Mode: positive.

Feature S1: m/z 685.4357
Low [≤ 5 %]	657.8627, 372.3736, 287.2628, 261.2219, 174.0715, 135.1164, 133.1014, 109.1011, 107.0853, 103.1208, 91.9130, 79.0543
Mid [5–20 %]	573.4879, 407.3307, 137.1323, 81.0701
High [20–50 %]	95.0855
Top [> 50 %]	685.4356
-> Likely Tris(2,4-di-tert-butylphenyl)phosphate, CC(C)(C)c1ccc(OP(=O)(Oc2ccc(C(C)(C)C)cc2C(C)(C)C)Oc2ccc(C(C)(C)C)cc2C(C)(C)C)c(C(C)(C)C)c1 (C42H63O4P, [M+Na]+). This ion alone may not settle the call. Observed at 454 s.
Annotated peaks: m/z 79.0543 C6H7+; m/z 81.0701 C6H9+; m/z 95.0855 C7H11+; m/z 107.0853 C8H11+; m/z 109.1011 C8H13+; m/z 133.1014 C10H13+; m/z 135.1164 C10H15+; m/z 137.1323 C10H17+; m/z 261.2219 C18H29O+; m/z 407.3307 C29H43O+; m/z 685.4356 C42H63NaO4P+ (precursor)

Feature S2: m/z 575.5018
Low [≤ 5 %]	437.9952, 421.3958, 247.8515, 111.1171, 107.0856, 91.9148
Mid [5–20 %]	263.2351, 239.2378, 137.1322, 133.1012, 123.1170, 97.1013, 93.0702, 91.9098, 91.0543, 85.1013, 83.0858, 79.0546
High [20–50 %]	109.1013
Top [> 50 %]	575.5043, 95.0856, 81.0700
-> Ion formula probably C37H67O4+. The call may need more than this one scan. Observed at 458 s.
Annotated peaks: m/z 79.0546 C6H7+; m/z 81.0700 C6H9+; m/z 83.0858 C6H11+; m/z 85.1013 C6H13+; m/z 91.0543 C7H7+; m/z 93.0702 C7H9+; m/z 95.0856 C7H11+; m/z 97.1013 C7H13+; m/z 107.0856 C8H11+; m/z 109.1013 C8H13+; m/z 111.1171 C8H15+; m/z 123.1170 C9H15+; m/z 133.1012 C10H13+; m/z 137.1322 C10H17+; m/z 239.2378 C16H31O+; m/z 575.5043 C37H67O4+ (precursor)

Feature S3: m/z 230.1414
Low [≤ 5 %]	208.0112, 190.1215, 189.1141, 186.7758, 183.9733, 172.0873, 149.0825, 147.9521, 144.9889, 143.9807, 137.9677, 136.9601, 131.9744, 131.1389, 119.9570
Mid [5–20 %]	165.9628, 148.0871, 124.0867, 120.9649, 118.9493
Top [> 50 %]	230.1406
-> Ion formula probably C12H16N5+. The call may need more than this one scan. Observed at 464 s.

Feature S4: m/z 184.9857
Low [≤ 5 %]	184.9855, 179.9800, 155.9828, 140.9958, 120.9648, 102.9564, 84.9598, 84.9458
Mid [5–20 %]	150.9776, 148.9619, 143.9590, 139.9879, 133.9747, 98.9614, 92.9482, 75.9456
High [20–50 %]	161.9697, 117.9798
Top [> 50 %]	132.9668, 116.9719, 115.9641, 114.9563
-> Reads as inorganic or metal-containing ion. Observed at 464 s.

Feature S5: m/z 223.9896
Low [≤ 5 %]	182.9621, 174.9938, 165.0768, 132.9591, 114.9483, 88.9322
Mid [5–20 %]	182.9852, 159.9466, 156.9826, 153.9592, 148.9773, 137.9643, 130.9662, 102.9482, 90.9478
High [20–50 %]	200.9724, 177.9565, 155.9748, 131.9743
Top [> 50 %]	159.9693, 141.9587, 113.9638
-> Reads as inorganic or metal-containing ion. Observed at 464 s.

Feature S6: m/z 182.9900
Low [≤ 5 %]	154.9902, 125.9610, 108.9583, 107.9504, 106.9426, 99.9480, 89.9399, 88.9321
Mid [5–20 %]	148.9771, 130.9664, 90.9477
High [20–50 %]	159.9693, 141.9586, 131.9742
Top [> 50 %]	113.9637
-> Reads as inorganic or metal-containing ion. Observed at 465 s.

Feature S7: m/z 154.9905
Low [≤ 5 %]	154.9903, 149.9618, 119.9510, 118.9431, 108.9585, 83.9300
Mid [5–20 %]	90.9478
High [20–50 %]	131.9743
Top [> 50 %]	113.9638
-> Reads as inorganic or metal-containing ion. Observed at 465 s.

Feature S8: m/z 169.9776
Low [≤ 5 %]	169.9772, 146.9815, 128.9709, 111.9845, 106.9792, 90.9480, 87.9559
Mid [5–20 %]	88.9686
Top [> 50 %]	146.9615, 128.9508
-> Reads as inorganic or metal-containing ion. Observed at 466 s.

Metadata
Organism: Cucumis melo
Acquired on: Q Exactive
Study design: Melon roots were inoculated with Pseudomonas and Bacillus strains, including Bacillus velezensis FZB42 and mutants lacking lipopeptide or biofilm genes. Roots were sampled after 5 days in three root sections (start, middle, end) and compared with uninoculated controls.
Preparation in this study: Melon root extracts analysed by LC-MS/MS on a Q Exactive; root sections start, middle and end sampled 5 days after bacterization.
Time: 5 days
Material: root, start section
Study: bacterized roots
Tags: Bacterized melon roots
